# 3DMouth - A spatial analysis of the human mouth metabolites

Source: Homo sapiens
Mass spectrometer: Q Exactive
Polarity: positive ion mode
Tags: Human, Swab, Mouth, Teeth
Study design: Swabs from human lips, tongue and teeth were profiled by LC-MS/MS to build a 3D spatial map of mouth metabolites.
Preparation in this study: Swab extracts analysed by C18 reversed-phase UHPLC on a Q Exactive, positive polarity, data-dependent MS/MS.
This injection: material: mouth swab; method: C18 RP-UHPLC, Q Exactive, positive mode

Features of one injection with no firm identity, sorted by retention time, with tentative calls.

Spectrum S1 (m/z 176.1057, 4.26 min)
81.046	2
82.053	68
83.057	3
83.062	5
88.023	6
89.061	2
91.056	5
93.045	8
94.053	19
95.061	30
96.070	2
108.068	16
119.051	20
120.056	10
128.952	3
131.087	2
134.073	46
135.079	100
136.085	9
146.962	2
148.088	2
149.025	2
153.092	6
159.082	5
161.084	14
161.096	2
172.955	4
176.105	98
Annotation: By mass alone: 83.062 C4H7N2+.

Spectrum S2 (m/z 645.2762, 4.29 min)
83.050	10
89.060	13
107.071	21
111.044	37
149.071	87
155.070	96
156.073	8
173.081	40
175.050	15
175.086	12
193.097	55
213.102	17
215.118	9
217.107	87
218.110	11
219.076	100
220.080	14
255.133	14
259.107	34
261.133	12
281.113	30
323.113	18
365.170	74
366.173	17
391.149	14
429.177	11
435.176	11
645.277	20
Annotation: By mass alone: 107.071 C4H11O3+, 89.060 C4H9O2+.

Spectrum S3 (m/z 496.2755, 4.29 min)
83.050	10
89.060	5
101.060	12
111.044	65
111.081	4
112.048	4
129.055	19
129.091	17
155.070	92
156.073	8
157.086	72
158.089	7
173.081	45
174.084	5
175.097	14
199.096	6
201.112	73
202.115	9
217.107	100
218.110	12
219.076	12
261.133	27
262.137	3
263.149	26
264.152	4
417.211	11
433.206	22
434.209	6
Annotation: Tentative composition C22H42NO11+.
Fragment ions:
m/z 83.050 C5H7O+
m/z 89.060 C4H9O2+
m/z 101.060 C5H9O2+
m/z 111.044 C6H7O2+
m/z 129.055 C6H9O3+
m/z 129.091 C7H13O2+
m/z 157.086 C8H13O3+
m/z 173.081 C8H13O4+
m/z 175.097 C8H15O4+
m/z 199.096 C10H15O4+
m/z 201.112 C10H17O4+
m/z 217.107 C10H17O5+
m/z 261.133 C12H21O6+
m/z 263.149 C12H23O6+
m/z 417.211 C20H33O9+
m/z 433.206 C20H33O10+

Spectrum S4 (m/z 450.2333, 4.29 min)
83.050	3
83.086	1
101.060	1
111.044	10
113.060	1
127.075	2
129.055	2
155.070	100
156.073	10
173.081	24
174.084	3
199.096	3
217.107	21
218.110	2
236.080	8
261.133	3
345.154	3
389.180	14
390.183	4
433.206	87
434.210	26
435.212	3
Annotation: [M+NH4]+ of C20H32O10, probably 1,4,7,14,17,20-hexaoxacyclohexacosane-8,13,21,26-tetrone, O=C1CCCCC(=O)OCCOCCOC(=O)CCCCC(=O)OCCOCCO1. Class: Carboxylic acids and derivatives.
Possible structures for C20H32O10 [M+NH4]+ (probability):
1,4,7,14,17,20-hexaoxacyclohexacosane-8,13,21,26-tetrone, O=C1CCCCC(=O)OCCOCCOC(=O)CCCCC(=O)OCCOCCO1, p=0.74
none of these, p=0.26
Fragment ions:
m/z 111.044 C6H7O2+
m/z 173.081 C8H13O4+
m/z 217.107 C10H17O5+
m/z 389.180 C18H29O9+
m/z 433.206 C20H33O10+

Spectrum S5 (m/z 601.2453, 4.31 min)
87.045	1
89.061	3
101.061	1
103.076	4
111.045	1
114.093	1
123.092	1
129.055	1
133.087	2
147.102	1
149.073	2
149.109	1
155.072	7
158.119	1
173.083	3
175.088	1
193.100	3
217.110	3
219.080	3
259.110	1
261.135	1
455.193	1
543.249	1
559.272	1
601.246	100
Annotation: C26H42NaO14+; most likely C26H42O14 as [M+Na]+. No structure assigned. Class: Carboxylic acids and derivatives. This ion alone may not settle the call.
Fragment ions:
m/z 87.045 C4H7O2+
m/z 89.061 C4H9O2+
m/z 101.061 C5H9O2+
m/z 103.076 C5H11O2+
m/z 111.045 C6H7O2+
m/z 129.055 C6H9O3+
m/z 133.087 C6H13O3+
m/z 147.102 C7H15O3+
m/z 261.135 C12H21O6+
m/z 543.249 C26H39O12+
m/z 601.246 C26H42NaO14+ (precursor)

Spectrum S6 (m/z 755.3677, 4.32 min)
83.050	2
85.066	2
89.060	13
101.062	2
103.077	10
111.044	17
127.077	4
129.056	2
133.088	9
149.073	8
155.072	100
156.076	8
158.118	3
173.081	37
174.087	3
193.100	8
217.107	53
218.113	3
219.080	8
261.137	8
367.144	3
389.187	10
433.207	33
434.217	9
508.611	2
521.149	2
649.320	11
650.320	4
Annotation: Ion formula C34H59O18+; adduct and structure open.
Fragment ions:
m/z 89.060 C4H9O2+
m/z 103.077 C5H11O2+
m/z 111.044 C6H7O2+
m/z 173.081 C8H13O4+
m/z 217.107 C10H17O5+
m/z 219.080 C16H11O+
m/z 433.207 C20H33O10+

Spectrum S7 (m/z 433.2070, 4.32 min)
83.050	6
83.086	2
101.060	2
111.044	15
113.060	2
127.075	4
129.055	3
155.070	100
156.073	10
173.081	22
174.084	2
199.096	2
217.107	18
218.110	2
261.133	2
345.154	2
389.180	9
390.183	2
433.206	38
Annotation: Tentatively 1,4,7,14,17,20-hexaoxacyclohexacosane-8,13,21,26-tetrone, O=C1CCCCC(=O)OCCOCCOC(=O)CCCCC(=O)OCCOCCO1 (C20H32O10, [M+H]+). Class: Carboxylic acids and derivatives.
Possible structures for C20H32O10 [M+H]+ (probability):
1,4,7,14,17,20-hexaoxacyclohexacosane-8,13,21,26-tetrone, O=C1CCCCC(=O)OCCOCCOC(=O)CCCCC(=O)OCCOCCO1, p=0.67
none of these, p=0.33
Fragment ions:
m/z 83.050 C5H7O+
m/z 111.044 C6H7O2+
m/z 127.075 C7H11O2+
m/z 173.081 C8H13O4+
m/z 217.107 C10H17O5+
m/z 389.180 C18H29O9+
m/z 433.206 C20H33O10+ (precursor)

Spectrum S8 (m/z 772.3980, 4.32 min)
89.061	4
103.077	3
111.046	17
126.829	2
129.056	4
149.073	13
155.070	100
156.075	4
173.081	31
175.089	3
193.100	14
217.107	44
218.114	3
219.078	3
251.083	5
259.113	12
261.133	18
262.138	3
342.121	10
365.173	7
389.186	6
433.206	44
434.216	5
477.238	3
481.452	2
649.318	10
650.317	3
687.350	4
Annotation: C34H62NO18+; most likely C34H58O18 as [M+NH4]+. No structure assigned.
Fragment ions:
m/z 173.081 C8H13O4+
m/z 217.107 C10H17O5+
m/z 259.113 C19H15O+
m/z 261.133 C12H21O6+
m/z 342.121 C15H20NO8+
m/z 365.173 C23H25O4+
m/z 433.206 C20H33O10+

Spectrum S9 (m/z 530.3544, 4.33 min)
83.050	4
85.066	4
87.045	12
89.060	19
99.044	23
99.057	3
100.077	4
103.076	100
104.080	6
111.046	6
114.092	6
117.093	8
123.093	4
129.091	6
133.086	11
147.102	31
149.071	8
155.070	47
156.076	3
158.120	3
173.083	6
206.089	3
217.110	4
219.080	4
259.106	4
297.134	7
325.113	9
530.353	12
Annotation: Tentative composition C24H52NO11+.
Fragment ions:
m/z 83.050 C5H7O+
m/z 87.045 C4H7O2+
m/z 89.060 C4H9O2+
m/z 99.044 C5H7O2+
m/z 103.076 C5H11O2+
m/z 129.091 C7H13O2+
m/z 133.086 C6H13O3+
m/z 147.102 C7H15O3+
m/z 530.353 C24H52NO11+ (precursor)

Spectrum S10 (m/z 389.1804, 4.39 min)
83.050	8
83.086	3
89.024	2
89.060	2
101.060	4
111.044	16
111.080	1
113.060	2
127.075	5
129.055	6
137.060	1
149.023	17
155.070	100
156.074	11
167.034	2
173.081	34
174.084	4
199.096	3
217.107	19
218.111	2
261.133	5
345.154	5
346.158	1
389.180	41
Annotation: Tentatively 1,4,7,14,17-pentaoxacyclotricosane-8,13,18,23-tetrone, O=C1CCCCC(=O)OCCOC(=O)CCCCC(=O)OCCOCCO1 or a related isomer (C18H28O9, [M+H]+).
Possible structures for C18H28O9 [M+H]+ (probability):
1,4,7,14,17-pentaoxacyclotricosane-8,13,18,23-tetrone, O=C1CCCCC(=O)OCCOC(=O)CCCCC(=O)OCCOCCO1, p=0.38
none of these, p=0.62
Fragment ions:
m/z 83.050 C5H7O+
m/z 111.044 C6H7O2+
m/z 127.075 C7H11O2+
m/z 129.055 C6H9O3+
m/z 149.023 C8H5O3+
m/z 173.081 C8H13O4+
m/z 217.107 C10H17O5+
m/z 261.133 C12H21O6+
m/z 345.154 C16H25O8+
m/z 389.180 C18H29O9+ (precursor)

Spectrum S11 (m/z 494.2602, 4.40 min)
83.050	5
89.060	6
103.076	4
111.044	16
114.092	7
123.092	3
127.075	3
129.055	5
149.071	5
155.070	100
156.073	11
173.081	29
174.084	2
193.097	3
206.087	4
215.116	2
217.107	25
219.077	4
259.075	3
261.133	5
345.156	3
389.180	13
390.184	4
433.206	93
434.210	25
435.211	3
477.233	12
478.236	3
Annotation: C22H40NO11+; most likely C22H36O11 as [M+NH4]+. No structure assigned. Class: Carboxylic acids and derivatives.
Possible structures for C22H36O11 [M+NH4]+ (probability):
O=C1CCCCC(=O)OCCOCCOC(=O)CCCCC(=O)OCCOCCOCCO1 (in silico), p=0.09
O=C1CCCCC(=O)OCCOC(=O)CCCCC(=O)OCCOCCOCCOCCO1 (in silico), p=0.03
none of these, p=0.88
Fragment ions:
m/z 83.050 C5H7O+
m/z 89.060 C4H9O2+
m/z 103.076 C5H11O2+
m/z 111.044 C6H7O2+
m/z 129.055 C6H9O3+
m/z 173.081 C8H13O4+
m/z 217.107 C10H17O5+
m/z 261.133 C12H21O6+
m/z 389.180 C18H29O9+
m/z 433.206 C20H33O10+
m/z 477.233 C22H37O11+

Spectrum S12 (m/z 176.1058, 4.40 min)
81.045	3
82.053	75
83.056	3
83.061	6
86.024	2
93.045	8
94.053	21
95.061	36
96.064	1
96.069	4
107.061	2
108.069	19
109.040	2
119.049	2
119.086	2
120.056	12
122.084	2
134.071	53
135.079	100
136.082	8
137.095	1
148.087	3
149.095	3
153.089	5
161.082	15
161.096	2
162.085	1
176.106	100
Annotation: Unassigned.

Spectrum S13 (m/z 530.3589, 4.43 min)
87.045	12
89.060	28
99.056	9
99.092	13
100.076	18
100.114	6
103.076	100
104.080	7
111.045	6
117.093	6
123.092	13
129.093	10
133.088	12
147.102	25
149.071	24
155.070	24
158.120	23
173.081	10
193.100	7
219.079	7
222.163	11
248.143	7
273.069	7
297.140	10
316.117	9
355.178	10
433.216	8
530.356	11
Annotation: By mass alone: 123.092 C7H11N2+, 111.045 C6H7O2+, 100.114 C6H14N+, 99.092 C5H11N2+, 99.056 C4H7N2O+, 89.060 C4H9O2+, 87.045 C4H7O2+. Possible markers: 89.060 (polyethylene glycol unit).

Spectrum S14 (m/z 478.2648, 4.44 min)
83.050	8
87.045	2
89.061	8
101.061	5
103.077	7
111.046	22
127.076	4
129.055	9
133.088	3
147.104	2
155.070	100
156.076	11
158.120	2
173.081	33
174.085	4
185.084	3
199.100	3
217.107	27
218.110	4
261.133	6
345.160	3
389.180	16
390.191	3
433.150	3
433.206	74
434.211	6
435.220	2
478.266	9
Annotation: C22H40NO10+; most likely C22H36O10 as [M+NH4]+. No structure assigned. This scan alone may not settle the call.
Fragment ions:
m/z 83.050 C5H7O+
m/z 89.061 C4H9O2+
m/z 101.061 C5H9O2+
m/z 129.055 C6H9O3+
m/z 173.081 C8H13O4+
m/z 217.107 C10H17O5+
m/z 261.133 C12H21O6+
m/z 389.180 C18H29O9+
m/z 433.206 C20H33O10+
m/z 478.266 C22H40NO10+ (precursor)

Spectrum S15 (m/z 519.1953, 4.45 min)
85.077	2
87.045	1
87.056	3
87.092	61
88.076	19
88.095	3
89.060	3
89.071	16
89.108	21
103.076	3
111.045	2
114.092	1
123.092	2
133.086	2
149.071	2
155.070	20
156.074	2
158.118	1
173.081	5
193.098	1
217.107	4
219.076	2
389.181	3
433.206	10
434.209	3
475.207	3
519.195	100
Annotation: By mass alone: 89.108 C4H13N2+, 89.071 C3H9N2O+, 88.076 C4H10NO+, 87.092 C4H11N2+, 87.056 C3H7N2O+.

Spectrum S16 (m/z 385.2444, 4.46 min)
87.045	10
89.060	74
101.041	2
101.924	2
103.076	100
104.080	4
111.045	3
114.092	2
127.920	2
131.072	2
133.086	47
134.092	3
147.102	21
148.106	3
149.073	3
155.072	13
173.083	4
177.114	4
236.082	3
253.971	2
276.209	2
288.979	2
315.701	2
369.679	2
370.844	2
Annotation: Tentatively COCCOCCOCCOCCOCCOCCOCCOCCO (C17H36O9, [M+H]+). Class: Organooxygen compounds.
Possible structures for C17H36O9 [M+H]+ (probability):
COCCOCCOCCOCCOCCOCCOCCOCCO, p=0.52
none of these, p=0.48
Fragment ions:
m/z 87.045 C4H7O2+
m/z 89.060 C4H9O2+
m/z 103.076 C5H11O2+
m/z 133.086 C6H13O3+
m/z 147.102 C7H15O3+
m/z 177.114 C8H17O4+

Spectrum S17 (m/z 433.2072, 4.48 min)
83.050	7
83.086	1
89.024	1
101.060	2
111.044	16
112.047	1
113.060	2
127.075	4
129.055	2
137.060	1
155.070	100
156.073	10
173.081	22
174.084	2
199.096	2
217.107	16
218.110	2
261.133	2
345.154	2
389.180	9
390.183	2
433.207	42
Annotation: Tentatively 1,4,7,14,17,20-hexaoxacyclohexacosane-8,13,21,26-tetrone, O=C1CCCCC(=O)OCCOCCOC(=O)CCCCC(=O)OCCOCCO1 (C20H32O10, [M+H]+). Class: Carboxylic acids and derivatives.
Possible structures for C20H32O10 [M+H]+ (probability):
1,4,7,14,17,20-hexaoxacyclohexacosane-8,13,21,26-tetrone, O=C1CCCCC(=O)OCCOCCOC(=O)CCCCC(=O)OCCOCCO1, p=0.67
none of these, p=0.33
Fragment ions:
m/z 83.050 C5H7O+
m/z 111.044 C6H7O2+
m/z 127.075 C7H11O2+
m/z 173.081 C8H13O4+
m/z 217.107 C10H17O5+
m/z 389.180 C18H29O9+
m/z 433.207 C20H33O10+ (precursor)

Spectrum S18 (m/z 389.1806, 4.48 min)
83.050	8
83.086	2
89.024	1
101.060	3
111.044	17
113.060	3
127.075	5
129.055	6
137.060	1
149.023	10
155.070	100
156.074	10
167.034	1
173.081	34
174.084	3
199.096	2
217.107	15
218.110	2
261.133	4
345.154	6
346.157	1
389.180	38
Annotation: Tentatively 1,4,7,14,17-pentaoxacyclotricosane-8,13,18,23-tetrone, O=C1CCCCC(=O)OCCOC(=O)CCCCC(=O)OCCOCCO1 or a related isomer (C18H28O9, [M+H]+).
Possible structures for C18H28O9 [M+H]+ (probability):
1,4,7,14,17-pentaoxacyclotricosane-8,13,18,23-tetrone, O=C1CCCCC(=O)OCCOC(=O)CCCCC(=O)OCCOCCO1, p=0.38
none of these, p=0.62
Fragment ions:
m/z 83.050 C5H7O+
m/z 111.044 C6H7O2+
m/z 127.075 C7H11O2+
m/z 129.055 C6H9O3+
m/z 149.023 C8H5O3+
m/z 173.081 C8H13O4+
m/z 217.107 C10H17O5+
m/z 261.133 C12H21O6+
m/z 345.154 C16H25O8+
m/z 389.180 C18H29O9+ (precursor)

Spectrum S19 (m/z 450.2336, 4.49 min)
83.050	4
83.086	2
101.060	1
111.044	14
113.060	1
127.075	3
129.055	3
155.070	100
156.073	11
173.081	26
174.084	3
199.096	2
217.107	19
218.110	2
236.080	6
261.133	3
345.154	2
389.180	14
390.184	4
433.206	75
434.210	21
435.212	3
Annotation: [M+NH4]+ of C20H32O10, probably 1,4,7,14,17,20-hexaoxacyclohexacosane-8,13,21,26-tetrone, O=C1CCCCC(=O)OCCOCCOC(=O)CCCCC(=O)OCCOCCO1. Class: Carboxylic acids and derivatives.
Possible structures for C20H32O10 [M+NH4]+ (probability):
1,4,7,14,17,20-hexaoxacyclohexacosane-8,13,21,26-tetrone, O=C1CCCCC(=O)OCCOCCOC(=O)CCCCC(=O)OCCOCCO1, p=0.74
none of these, p=0.26
Fragment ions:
m/z 83.050 C5H7O+
m/z 111.044 C6H7O2+
m/z 173.081 C8H13O4+
m/z 217.107 C10H17O5+
m/z 389.180 C18H29O9+
m/z 433.206 C20H33O10+
